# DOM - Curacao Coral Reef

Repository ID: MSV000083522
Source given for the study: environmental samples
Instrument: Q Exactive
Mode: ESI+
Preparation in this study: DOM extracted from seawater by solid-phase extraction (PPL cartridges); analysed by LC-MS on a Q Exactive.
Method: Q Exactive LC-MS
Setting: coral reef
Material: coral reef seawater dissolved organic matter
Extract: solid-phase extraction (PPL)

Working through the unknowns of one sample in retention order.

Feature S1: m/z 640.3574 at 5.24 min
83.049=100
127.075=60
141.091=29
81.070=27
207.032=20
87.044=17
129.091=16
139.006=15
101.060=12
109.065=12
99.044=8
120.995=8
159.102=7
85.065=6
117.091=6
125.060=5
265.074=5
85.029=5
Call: Fragment formulas: 207.032 C7H11O5S+, 141.091 C8H13O2+, 127.075 C7H11O2+, 87.044 C4H7O2+, 83.049 C5H7O+, 81.070 C6H9+. Best ion formula, uncertain: C26H58NO14S+. (p = 0.61)

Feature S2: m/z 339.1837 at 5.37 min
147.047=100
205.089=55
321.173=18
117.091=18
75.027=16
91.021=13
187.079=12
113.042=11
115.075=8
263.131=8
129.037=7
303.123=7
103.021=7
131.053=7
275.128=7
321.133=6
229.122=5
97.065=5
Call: Best ion formula, uncertain: C15H31O6S+. Another ion of the same compound would help confirm this. (p = 0.80)

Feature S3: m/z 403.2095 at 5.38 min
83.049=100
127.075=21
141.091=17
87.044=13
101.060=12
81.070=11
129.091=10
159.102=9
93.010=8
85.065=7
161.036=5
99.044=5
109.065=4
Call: Best ion formula, uncertain: C17H36ClO8+. (p = 0.61).
Structure candidates for C17H35ClO8 [M+H]+, most likely first: CC(O)COCC(COCC(C)O)(COCC(C)O)COCC(O)CCl (in silico), p=0.10 | something else, p=0.90

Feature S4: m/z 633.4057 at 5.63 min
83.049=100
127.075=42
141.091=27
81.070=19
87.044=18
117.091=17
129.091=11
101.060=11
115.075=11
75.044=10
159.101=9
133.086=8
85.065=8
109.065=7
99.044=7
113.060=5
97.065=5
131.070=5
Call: Best ion formula, uncertain: C29H61O14+. (p = 0.51)

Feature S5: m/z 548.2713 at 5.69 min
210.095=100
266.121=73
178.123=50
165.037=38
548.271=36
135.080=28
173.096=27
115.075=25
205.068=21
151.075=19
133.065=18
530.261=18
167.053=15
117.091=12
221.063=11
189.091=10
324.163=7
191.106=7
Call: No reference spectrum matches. Formula candidates: C26H46NO7S2+ 0.28. Mass differences fit H2O to 530.261. Fragments with one fitting formula: 151.075 C9H11O2+, 135.080 C9H11O+, 117.091 C6H13O2+, 115.075 C6H11O2+.

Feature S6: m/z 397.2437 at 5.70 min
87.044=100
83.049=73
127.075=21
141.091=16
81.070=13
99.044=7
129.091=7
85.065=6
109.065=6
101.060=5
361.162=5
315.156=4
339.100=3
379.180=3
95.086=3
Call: Best ion formula, uncertain: C18H37O9+. This spectrum alone may not be enough to confirm it. (p = 0.54)

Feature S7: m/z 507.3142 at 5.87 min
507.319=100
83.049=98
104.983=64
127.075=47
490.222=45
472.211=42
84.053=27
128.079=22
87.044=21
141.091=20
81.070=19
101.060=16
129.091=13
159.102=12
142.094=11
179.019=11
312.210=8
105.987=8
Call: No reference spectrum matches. No confident formula. Fragments with one fitting formula: 159.102 C8H15O3+, 141.091 C8H13O2+, 129.091 C7H13O2+, 127.075 C7H11O2+, 101.060 C5H9O2+, 87.044 C4H7O2+, 83.049 C5H7O+, 81.070 C6H9+.

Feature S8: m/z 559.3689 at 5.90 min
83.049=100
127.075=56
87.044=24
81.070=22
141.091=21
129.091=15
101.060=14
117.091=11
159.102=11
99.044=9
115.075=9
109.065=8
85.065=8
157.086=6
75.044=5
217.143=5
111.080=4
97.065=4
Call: Best ion formula, uncertain: C26H55O12+. Another ion of the same compound would help confirm this. (p = 0.88)

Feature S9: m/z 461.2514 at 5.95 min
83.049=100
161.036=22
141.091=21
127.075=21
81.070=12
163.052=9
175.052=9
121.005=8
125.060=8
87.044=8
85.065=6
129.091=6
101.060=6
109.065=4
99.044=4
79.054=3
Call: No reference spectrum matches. Formula candidates: C24H38NaO7+ 0.27. Fragments with one fitting formula: 141.091 C8H13O2+, 129.091 C7H13O2+, 127.075 C7H11O2+, 125.060 C7H9O2+, 87.044 C4H7O2+, 85.065 C5H9O+, 83.049 C5H7O+, 81.070 C6H9+.

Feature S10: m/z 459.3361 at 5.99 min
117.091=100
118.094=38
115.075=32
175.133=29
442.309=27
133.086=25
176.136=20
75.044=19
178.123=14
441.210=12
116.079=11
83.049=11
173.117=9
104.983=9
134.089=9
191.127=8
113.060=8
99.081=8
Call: Likely formula C21H44O9 ([M+NH4]+, ion C21H48NO9+). What was isolated is the M+1 isotope of that ion. (p = 0.87)

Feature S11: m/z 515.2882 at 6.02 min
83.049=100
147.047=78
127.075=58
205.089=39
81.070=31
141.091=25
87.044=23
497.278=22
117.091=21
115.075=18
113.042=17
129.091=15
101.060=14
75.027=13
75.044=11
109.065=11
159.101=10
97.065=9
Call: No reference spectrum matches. Formula candidates: C23H47O10S+ 0.15. Mass differences fit H2O to 497.278. Fragments with one fitting formula: 141.091 C8H13O2+, 129.091 C7H13O2+, 127.075 C7H11O2+, 117.091 C6H13O2+, 115.075 C6H11O2+, 87.044 C4H7O2+, 83.049 C5H7O+, 81.070 C6H9+.

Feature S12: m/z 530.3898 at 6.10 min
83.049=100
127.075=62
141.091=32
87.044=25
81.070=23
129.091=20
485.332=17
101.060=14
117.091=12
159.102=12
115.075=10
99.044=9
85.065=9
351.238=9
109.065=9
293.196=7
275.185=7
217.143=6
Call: Peaks explained: 127.075 C7H11O2+, 83.049 C5H7O+. Likely formula C25H52O10 ([M+NH4]+, ion C25H56NO10+). (p = 0.79)

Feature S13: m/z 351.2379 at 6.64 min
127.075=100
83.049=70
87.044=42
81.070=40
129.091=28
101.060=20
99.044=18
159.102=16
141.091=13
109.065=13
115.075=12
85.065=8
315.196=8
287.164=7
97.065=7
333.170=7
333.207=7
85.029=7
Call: Likely formula C17H34O7 ([M+H]+, ion C17H35O7+). (p = 0.86)

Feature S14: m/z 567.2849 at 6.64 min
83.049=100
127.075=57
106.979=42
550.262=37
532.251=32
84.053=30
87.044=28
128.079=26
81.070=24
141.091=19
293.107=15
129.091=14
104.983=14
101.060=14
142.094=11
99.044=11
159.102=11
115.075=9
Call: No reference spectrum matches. No confident formula. Fragments with one fitting formula: 141.091 C8H13O2+, 129.091 C7H13O2+, 127.075 C7H11O2+, 101.060 C5H9O2+, 99.044 C5H7O2+, 87.044 C4H7O2+, 83.049 C5H7O+, 81.070 C6H9+.

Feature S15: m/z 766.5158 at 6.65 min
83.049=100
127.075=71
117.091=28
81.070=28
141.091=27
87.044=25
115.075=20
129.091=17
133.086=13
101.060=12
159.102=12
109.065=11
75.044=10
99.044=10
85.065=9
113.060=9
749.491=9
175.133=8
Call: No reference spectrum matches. No confident formula. Fragments with one fitting formula: 141.091 C8H13O2+, 129.091 C7H13O2+, 127.075 C7H11O2+, 117.091 C6H13O2+, 115.075 C6H11O2+, 87.044 C4H7O2+, 83.049 C5H7O+, 81.070 C6H9+.

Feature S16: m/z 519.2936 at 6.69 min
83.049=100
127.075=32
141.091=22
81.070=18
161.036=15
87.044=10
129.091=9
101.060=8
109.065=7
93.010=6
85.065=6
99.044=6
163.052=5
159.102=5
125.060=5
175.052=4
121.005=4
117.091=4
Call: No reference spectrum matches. Formula candidates: C27H44NaO8+ 0.15; C22H48O11P+ 0.12. Fragments with one fitting formula: 141.091 C8H13O2+, 129.091 C7H13O2+, 127.075 C7H11O2+, 109.065 C7H9O+, 101.060 C5H9O2+, 87.044 C4H7O2+, 83.049 C5H7O+, 81.070 C6H9+.

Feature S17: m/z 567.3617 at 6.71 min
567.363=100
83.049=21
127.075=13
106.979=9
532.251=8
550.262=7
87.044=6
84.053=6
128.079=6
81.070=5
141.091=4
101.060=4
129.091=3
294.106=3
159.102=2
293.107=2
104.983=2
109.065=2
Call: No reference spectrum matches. No confident formula. Fragments with one fitting formula: 159.102 C8H15O3+, 141.091 C8H13O2+, 129.091 C7H13O2+, 127.075 C7H11O2+, 101.060 C5H9O2+, 87.044 C4H7O2+, 83.049 C5H7O+, 81.070 C6H9+.

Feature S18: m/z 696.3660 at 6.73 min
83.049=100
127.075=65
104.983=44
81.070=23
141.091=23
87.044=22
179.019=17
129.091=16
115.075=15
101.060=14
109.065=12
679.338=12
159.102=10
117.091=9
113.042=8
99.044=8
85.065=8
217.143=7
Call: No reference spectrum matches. Formula candidates: C42H54N3O2S2+ 0.80. The first would be C42H53N3O2S2 as [M+H]+. Mass differences fit NH3 to 679.338. Fragments with one fitting formula: 141.091 C8H13O2+, 129.091 C7H13O2+, 127.075 C7H11O2+, 115.075 C6H11O2+, 101.060 C5H9O2+, 87.044 C4H7O2+, 83.049 C5H7O+, 81.070 C6H9+.

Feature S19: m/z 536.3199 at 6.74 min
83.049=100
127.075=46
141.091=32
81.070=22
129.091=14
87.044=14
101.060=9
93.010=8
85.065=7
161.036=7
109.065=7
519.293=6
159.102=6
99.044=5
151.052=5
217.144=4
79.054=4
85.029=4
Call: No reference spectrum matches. Formula candidates: C27H47NNaO8+ 0.24. Fragments with one fitting formula: 141.091 C8H13O2+, 129.091 C7H13O2+, 127.075 C7H11O2+, 101.060 C5H9O2+, 87.044 C4H7O2+, 85.065 C5H9O+, 83.049 C5H7O+, 81.070 C6H9+.

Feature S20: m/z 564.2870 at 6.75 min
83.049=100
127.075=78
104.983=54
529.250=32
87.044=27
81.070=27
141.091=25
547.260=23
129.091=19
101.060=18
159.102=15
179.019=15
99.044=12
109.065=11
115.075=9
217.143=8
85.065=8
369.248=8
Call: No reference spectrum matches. No confident formula. Mass differences fit NH3 to 547.260, H2O + NH3 to 529.250. Fragments with one fitting formula: 159.102 C8H15O3+, 141.091 C8H13O2+, 129.091 C7H13O2+, 127.075 C7H11O2+, 101.060 C5H9O2+, 87.044 C4H7O2+, 83.049 C5H7O+, 81.070 C6H9+.

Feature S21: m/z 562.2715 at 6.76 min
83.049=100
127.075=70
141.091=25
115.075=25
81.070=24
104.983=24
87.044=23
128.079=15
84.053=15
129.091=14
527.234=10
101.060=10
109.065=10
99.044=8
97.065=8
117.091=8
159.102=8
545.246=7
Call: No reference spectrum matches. Formula candidates: C22H44NO15+ 0.67; C35H36N3O4+ 0.10. The first would be C22H40O15 as [M+NH4]+. Assuming C22H44NO15+: fragment formulas: 141.091 C8H13O2+, 127.075 C7H11O2+, 115.075 C6H11O2+, 83.049 C5H7O+. Mass differences fit H2O + NH3 to 527.234.

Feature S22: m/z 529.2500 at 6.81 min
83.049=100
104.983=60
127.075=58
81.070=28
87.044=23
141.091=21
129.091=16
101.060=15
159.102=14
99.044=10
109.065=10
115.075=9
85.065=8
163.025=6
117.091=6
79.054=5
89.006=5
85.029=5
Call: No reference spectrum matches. No confident formula. Fragments with one fitting formula: 159.102 C8H15O3+, 141.091 C8H13O2+, 129.091 C7H13O2+, 127.075 C7H11O2+, 101.060 C5H9O2+, 87.044 C4H7O2+, 83.049 C5H7O+, 81.070 C6H9+.

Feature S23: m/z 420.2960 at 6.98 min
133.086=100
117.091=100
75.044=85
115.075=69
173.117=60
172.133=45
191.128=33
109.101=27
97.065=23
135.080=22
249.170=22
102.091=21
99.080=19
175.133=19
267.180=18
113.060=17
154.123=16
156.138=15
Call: Peaks explained: 133.086 C6H13O3+, 117.091 C6H13O2+, 75.044 C3H7O2+. Likely formula C21H41NO7 ([M+H]+, ion C21H42NO7+). (p = 0.85)

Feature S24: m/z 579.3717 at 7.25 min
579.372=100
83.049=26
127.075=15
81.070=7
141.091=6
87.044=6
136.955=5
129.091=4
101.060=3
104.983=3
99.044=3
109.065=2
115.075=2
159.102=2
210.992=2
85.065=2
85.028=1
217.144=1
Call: Likely formula C27H56O11 ([M+Na]+, ion C27H56NaO11+). Another ion of the same compound would help confirm this. (p = 0.88)

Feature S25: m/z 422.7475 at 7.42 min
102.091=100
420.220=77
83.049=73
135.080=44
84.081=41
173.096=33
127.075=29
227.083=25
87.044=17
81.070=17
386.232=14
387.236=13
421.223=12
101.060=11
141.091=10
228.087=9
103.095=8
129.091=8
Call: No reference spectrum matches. No confident formula. Fragments with one fitting formula: 135.080 C9H11O+, 127.075 C7H11O2+, 102.091 C5H12NO+, 101.060 C5H9O2+, 87.044 C4H7O2+, 84.081 C5H10N+, 83.049 C5H7O+, 81.070 C6H9+.
